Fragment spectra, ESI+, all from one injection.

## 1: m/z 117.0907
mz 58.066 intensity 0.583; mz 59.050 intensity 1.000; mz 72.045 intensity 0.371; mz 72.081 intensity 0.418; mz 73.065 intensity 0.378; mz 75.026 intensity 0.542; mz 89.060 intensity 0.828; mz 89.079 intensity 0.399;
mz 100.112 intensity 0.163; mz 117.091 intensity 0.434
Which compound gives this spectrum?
Mass differences fit C2H4 to 89.060. Main product ions: 89.060 C4H9O2+, 73.065 C4H9O+, 59.050 C3H7O+. Tentative composition C6H13O2+. Observed at 7.9 min.

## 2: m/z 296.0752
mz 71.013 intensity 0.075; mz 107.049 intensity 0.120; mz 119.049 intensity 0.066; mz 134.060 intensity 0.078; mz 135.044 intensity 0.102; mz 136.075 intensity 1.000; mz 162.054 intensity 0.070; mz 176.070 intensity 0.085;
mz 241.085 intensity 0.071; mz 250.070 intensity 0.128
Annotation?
Mass differences fit CH2O2 to 250.070. Assigned ions: 250.070 C12H12NO5+, 136.075 C8H10NO+, 107.049 C7H7O+. Tentatively O=C(O)C(Cc1ccc(O)cc1)NC(=O)C1OC1C(=O)O (C13H13NO7, [M+H]+). Class: Carboxylic acids and derivatives. Confidence 0.53. Observed at 7.9 min.
Ranked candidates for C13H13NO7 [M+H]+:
O=C(O)C(Cc1ccc(O)cc1)NC(=O)C1OC1C(=O)O (53%)
not listed (47%)

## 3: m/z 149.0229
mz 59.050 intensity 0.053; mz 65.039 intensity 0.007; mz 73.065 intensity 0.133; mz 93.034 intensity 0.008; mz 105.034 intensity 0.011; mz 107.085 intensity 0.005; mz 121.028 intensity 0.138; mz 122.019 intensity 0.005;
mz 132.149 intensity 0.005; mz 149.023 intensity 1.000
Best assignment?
Mass differences fit CO to 121.028. The ion is C8H5O3+. A better scan would help confirm this. Observed at 7.9 min.

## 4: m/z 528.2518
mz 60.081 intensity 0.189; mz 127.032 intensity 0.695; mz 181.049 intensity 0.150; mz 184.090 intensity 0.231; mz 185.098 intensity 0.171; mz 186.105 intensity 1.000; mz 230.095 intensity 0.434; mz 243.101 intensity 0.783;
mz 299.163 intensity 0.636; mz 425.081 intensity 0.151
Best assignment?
Low-mass fragments fit 60.081 C3H10N+. No confident formula. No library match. Observed at 7.9 min.

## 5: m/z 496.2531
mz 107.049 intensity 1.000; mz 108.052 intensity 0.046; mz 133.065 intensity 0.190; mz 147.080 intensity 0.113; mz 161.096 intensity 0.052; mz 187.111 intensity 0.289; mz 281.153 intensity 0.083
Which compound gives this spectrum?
Assigned ions: 187.111 C13H15O+, 161.096 C11H13O+, 147.080 C10H11O+, 133.065 C9H9O+, 107.049 C7H7O+. [M+NH4]+ of C25H34O9; a weak lead is OCC1OC(OC(CCc2ccc(O)cc2)CC(O)CCc2ccc(O)cc2)C(O)C(O)C1O or something close to it. Confidence 0.52. Observed at 7.9 min.
Ranked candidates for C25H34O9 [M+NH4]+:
OCC1OC(OC(CCc2ccc(O)cc2)CC(O)CCc2ccc(O)cc2)C(O)C(O)C1O (52%)
OCC1OC(OC(CCc2ccc(O)cc2)C(O)CCCc2ccc(O)cc2)C(O)C(O)C1O (6%)
not listed (42%)

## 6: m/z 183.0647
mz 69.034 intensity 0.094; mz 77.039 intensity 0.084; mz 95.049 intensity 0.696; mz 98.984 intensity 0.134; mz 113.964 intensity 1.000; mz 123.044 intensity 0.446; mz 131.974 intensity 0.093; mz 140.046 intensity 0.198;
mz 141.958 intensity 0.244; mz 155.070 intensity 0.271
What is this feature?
Mass differences fit CO to 155.070, C2H4O2 to 123.044. Peaks explained: 155.070 C8H11O3+, 123.044 C7H7O2+, 95.049 C6H7O+. Likely formula C9H10O4 ([M+H]+, ion C9H11O4+). Confidence 0.99. Observed at 7.9 min.
Ranked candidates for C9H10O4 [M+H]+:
Syringaldehyde, COc1cc(C=O)cc(OC)c1O (38%)
not listed (62%)

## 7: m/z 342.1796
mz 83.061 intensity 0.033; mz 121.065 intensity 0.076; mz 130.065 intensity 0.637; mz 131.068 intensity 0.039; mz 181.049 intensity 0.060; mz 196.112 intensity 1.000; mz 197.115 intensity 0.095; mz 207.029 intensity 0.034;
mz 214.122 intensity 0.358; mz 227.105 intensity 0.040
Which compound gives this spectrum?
Ranked ion formulas (unconfirmed): C19H24N3O3+ 0.86. If right, neutral C19H23N3O3, [M+H]+. If C19H24N3O3+: peaks explained: 214.122 C14H16NO+, 196.112 C14H14N+, 130.065 C9H8N+, 121.065 C8H9O+. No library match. Observed at 7.9 min.

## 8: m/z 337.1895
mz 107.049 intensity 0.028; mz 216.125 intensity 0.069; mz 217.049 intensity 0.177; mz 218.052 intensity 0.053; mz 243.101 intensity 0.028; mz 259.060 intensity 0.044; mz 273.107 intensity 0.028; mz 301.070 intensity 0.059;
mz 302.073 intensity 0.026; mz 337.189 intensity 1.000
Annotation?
Low-mass fragments fit 107.049 C7H7O+. No confident formula. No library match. Observed at 7.9 min.

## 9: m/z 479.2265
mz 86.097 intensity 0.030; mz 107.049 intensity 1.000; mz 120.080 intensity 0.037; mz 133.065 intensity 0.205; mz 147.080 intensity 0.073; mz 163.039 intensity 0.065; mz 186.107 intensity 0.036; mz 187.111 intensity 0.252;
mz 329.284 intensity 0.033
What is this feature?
Main product ions: 187.111 C13H15O+, 163.039 C9H7O3+, 147.080 C10H11O+, 133.065 C9H9O+, 107.049 C7H7O+. [M+H]+ of C25H34O9; a weak lead is OCC1OC(OC(CCc2ccc(O)cc2)CC(O)CCc2ccc(O)cc2)C(O)C(O)C1O or something close to it. Confidence 0.60. Observed at 7.9 min.
Ranked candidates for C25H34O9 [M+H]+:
OCC1OC(OC(CCc2ccc(O)cc2)CC(O)CCc2ccc(O)cc2)C(O)C(O)C1O (60%)
OCC1OC(OC(CCCCc2ccc(O)c(O)c2)CCc2ccc(O)cc2)C(O)C(O)C1O (5%)
not listed (35%)

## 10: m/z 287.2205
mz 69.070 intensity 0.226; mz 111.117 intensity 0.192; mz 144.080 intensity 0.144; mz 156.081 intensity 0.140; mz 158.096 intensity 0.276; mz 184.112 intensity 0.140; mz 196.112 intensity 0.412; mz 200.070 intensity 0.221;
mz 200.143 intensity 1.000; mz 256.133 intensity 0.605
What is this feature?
Fragment formulas: 111.117 C8H15+, 69.070 C5H9+. Likely formula C16H30O4 ([M+H]+, ion C16H31O4+). Much of the strong signal is not assigned to this ion. Observed at 7.9 min.

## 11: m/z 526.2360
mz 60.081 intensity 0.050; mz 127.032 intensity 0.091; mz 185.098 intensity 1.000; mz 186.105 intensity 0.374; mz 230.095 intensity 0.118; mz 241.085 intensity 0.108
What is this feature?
Low-mass fragments fit 60.081 C3H10N+. Ranked ion formulas (unconfirmed): C28H36N3O5S+ 0.16. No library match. Observed at 7.9 min.

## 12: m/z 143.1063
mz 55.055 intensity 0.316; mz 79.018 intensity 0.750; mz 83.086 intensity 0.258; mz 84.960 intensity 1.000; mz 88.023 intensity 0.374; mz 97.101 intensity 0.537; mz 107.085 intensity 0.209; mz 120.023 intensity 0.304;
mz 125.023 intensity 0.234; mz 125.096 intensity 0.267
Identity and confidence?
Mass differences fit H2O to 125.096, 2 H2O to 107.085, CH2O2 to 97.101, C2H4O2 to 83.086. Main product ions: 125.096 C8H13O+, 107.085 C8H11+, 97.101 C7H13+, 83.086 C6H11+, 55.055 C4H7+. Likely formula C8H14O2 ([M+H]+, ion C8H15O2+). Observed at 7.9 min.

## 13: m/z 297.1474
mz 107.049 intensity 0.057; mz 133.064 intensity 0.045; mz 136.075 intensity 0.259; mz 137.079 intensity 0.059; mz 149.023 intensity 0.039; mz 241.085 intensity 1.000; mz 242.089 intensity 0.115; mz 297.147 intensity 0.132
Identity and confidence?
Mass differences fit C4H8 to 241.085. Main product ions: 241.085 C15H13O3+, 133.064 C9H9O+, 107.049 C7H7O+. Likely formula C19H20O3 ([M+H]+, ion C19H21O3+). Confidence 0.90. Observed at 8.0 min.

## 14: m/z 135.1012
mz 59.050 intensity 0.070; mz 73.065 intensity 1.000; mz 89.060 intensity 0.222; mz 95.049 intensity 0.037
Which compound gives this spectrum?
Mass differences fit C2H6O to 89.060. Fragments: 89.060 C4H9O2+, 73.065 C4H9O+. Likely 2-(2-Ethoxyethoxy)ethanol, CCOCCOCCO (C6H14O3, [M+H]+). Class: Organooxygen compounds. Confidence 0.80. Observed at 8.0 min.
Ranked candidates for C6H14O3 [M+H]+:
2-(2-Ethoxyethoxy)ethanol, CCOCCOCCO (80%)
not listed (20%)

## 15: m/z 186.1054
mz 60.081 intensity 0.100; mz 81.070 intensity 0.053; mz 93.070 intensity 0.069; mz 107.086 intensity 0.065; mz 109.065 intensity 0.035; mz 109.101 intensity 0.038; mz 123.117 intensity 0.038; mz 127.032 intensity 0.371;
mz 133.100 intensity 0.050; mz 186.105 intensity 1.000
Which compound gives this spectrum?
Mass differences fit C3H9N to 127.032. Fragment formulas: 127.032 C5H7N2S+, 60.081 C3H10N+. Tentative composition C8H16N3S+. Confidence 0.76. Observed at 8.0 min.

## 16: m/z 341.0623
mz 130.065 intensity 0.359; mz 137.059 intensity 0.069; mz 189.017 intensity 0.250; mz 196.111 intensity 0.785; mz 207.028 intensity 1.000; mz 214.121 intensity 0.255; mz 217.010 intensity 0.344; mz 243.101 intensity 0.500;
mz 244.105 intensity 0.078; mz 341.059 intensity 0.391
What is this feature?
The ion is C16H14NaO7+. A better scan would help confirm this. Observed at 8.0 min.

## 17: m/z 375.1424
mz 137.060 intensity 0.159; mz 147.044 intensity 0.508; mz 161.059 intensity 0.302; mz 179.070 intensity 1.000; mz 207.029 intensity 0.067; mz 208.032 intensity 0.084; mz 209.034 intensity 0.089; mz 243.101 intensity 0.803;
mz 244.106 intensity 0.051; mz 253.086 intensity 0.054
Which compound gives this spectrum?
Mass differences fit C5H8O4 to 243.101. Assigned ions: 243.101 C15H15O3+, 179.070 C10H11O3+. Tentative composition C20H23O7+. Confidence 0.84. Observed at 8.0 min.

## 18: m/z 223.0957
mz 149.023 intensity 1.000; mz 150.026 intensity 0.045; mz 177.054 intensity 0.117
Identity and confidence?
Mass differences fit C2H6O to 177.054. Assigned ions: 177.054 C10H9O3+, 149.023 C8H5O3+. Likely formula C12H14O4 ([M+H]+, ion C12H15O4+). Confidence 0.85. Observed at 8.0 min.
Ranked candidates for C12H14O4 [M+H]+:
Diethyl phthalate, CCOC(=O)c1ccccc1C(=O)OCC (48%)
Monobutyl phthalate, CCCCOC(=O)c1ccccc1C(=O)O (10%)
not listed (42%)

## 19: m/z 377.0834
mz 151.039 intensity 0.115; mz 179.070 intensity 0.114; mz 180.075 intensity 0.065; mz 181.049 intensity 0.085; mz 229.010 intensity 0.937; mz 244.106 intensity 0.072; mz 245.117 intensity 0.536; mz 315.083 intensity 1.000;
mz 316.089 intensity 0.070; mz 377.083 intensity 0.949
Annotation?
Assigned ions: 315.083 C15H16NaO6+, 229.010 C10H6NaO5+, 151.039 C8H7O3+. Tentative composition C16H18NaO9+. Confidence 0.61. Observed at 8.0 min.

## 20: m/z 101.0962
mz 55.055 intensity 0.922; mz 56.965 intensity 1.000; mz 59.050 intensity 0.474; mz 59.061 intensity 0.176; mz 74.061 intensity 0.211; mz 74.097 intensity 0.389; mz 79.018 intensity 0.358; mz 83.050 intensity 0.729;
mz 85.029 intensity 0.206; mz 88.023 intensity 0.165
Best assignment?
Mass differences fit C3H6 to 59.050, C2H6O to 55.055. Tentative composition C6H13O+. A better scan would help confirm this. Much of the strong signal is not assigned to this ion. Observed at 8.0 min.

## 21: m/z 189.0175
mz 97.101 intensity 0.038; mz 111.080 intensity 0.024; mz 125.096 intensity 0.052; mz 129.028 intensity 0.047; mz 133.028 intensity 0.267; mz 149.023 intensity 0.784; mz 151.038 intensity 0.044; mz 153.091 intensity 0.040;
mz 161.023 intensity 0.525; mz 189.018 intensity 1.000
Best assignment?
Mass differences fit CO to 161.023. Fragment formulas: 161.023 C9H5O3+, 133.028 C8H5O2+. Tentative composition C10H5O4+. Confidence 0.58. Observed at 8.0 min.

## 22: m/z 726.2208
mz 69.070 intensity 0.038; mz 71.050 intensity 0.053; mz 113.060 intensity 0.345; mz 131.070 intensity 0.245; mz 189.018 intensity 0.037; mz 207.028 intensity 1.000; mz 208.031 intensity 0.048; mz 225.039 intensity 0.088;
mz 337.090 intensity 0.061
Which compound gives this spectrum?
Assigned ions: 225.039 C10H9O6+, 207.028 C10H7O5+, 131.070 C6H11O3+, 113.060 C6H9O2+, 71.050 C4H7O+. Tentative composition C32H40NO18+. Confidence 0.51. Observed at 8.1 min.

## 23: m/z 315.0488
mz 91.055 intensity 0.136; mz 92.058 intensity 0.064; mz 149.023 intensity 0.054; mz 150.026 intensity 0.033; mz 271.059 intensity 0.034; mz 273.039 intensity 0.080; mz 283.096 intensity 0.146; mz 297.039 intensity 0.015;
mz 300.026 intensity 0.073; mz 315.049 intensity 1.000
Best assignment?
Mass differences fit H2O to 297.039, C2H2O to 273.039, CO2 to 271.059. Fragment formulas: 297.039 C16H9O6+, 273.039 C14H9O6+, 271.059 C15H11O5+, 149.023 C8H5O3+. Likely formula C16H10O7 ([M+H]+, ion C16H11O7+). Observed at 8.1 min.

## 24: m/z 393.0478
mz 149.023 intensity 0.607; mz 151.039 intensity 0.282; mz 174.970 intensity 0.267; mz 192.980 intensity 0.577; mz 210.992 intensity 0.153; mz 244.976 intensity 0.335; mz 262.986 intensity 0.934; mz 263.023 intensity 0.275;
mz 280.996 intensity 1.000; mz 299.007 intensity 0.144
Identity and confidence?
Ranked ion formulas (unconfirmed): C14H17O11S+ 0.35. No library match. Observed at 8.1 min.

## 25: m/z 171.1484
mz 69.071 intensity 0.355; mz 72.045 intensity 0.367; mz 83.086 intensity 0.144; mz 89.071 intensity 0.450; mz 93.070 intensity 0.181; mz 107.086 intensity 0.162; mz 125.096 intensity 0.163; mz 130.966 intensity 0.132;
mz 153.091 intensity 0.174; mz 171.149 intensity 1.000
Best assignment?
Likely formula C9H18N2O ([M+H]+, ion C9H19N2O+). A better scan would help confirm this. Confidence 0.91. Observed at 8.1 min.

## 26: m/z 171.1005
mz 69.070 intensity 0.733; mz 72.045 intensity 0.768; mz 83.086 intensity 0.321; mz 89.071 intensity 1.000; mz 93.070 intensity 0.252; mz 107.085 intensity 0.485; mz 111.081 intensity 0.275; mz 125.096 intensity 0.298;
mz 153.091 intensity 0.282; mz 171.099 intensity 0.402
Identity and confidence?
Mass differences fit H2O to 153.091, CH2O2 to 125.096, C2H4O2 to 111.081, CH2O2 + H2O to 107.085. The ion is C9H15O3+. A better scan would help confirm this. Confidence 0.97. Observed at 8.1 min.

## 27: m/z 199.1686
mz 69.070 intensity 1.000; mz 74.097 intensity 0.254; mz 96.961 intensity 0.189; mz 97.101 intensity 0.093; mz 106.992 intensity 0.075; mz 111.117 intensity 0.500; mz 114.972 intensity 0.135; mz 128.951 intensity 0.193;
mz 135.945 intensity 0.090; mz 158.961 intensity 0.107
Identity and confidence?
Fragment formulas: 111.117 C8H15+, 69.070 C5H9+. Likely formula C12H22O2 ([M+H]+, ion C12H23O2+). Confidence 0.88. Observed at 8.1 min.

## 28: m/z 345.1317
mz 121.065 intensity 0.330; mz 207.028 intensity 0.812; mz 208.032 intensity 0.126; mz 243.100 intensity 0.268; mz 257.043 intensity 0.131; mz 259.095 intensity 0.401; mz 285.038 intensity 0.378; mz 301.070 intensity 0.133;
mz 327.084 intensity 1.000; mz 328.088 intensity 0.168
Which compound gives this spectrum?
Peaks explained: 259.095 C15H15O4+, 207.028 C10H7O5+, 121.065 C8H9O+. Tentative composition C19H21O6+. Observed at 8.1 min.

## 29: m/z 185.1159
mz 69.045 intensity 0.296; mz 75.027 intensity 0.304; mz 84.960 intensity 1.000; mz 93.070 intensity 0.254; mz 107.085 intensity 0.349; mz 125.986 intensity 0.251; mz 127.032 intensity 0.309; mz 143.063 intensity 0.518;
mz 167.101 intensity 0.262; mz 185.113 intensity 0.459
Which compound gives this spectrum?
The ion is C10H17O3+. A better scan would help confirm this. Much of the strong signal is not assigned to this ion. Observed at 8.2 min.

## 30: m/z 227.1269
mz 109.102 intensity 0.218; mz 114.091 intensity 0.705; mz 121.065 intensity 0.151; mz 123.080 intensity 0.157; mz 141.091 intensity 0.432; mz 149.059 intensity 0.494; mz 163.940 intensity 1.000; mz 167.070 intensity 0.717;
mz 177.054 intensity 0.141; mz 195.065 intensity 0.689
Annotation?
Fragment formulas: 167.070 C9H11O3+, 149.059 C9H9O2+, 141.091 C8H13O2+, 123.080 C8H11O+, 121.065 C8H9O+, 109.102 C8H13+. Likely formula C12H18O4 ([M+H]+, ion C12H19O4+). Confidence 0.73. Observed at 8.2 min.

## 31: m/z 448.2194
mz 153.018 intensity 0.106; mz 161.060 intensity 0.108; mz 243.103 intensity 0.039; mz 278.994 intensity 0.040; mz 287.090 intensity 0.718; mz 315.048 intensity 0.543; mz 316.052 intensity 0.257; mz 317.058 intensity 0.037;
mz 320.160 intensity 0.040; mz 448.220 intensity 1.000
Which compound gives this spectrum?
Likely formula C24H31N3O4 ([M+Na]+, ion C24H31N3NaO4+). Another ion of the same compound would help confirm this. Confidence 0.89. Observed at 8.2 min.

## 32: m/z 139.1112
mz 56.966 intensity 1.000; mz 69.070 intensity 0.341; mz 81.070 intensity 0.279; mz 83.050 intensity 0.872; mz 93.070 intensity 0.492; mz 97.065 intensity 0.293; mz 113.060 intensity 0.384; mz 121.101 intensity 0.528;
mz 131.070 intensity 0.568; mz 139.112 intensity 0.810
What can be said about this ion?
Mass differences fit H2O to 121.101, C3H6 to 97.065, C2H6O to 93.070, C4H8 to 83.050. Fragments: 121.101 C9H13+, 93.070 C7H9+, 83.050 C5H7O+. The ion is C9H15O+. Confidence 1.00. Observed at 8.2 min.

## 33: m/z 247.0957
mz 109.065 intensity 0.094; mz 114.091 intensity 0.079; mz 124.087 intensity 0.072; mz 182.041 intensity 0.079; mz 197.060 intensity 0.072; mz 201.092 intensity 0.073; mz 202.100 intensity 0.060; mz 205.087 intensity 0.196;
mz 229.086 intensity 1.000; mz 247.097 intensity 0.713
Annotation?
Mass differences fit H2O to 229.086, C2H2O to 205.087. Peaks explained: 229.086 C14H13O3+, 205.087 C12H13O3+, 197.060 C13H9O2+, 109.065 C7H9O+. Likely formula C14H14O4 ([M+H]+, ion C14H15O4+). Confidence 0.87. Observed at 8.2 min.
Ranked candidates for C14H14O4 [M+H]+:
Torachrysone, COc1cc(O)c2c(O)c(C(C)=O)c(C)cc2c1 (28%)
not listed (72%)

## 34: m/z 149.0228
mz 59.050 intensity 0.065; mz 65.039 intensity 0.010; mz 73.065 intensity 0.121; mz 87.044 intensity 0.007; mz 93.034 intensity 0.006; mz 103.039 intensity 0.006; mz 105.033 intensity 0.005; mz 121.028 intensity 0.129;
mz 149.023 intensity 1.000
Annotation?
Mass differences fit CO to 121.028. Peaks explained: 121.028 C7H5O2+, 105.033 C7H5O+, 93.034 C6H5O+, 65.039 C5H5+. The ion is C8H5O3+. Observed at 8.2 min.

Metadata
The study covers: Bacteria, Fungi
Instrument: Q Exactive Plus
Preparation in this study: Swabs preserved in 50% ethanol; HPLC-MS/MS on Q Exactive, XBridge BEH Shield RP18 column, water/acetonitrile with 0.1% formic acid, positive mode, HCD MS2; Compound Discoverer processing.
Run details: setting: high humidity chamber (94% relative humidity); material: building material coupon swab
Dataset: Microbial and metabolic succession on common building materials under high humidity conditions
Keywords: metabolomics, built environment
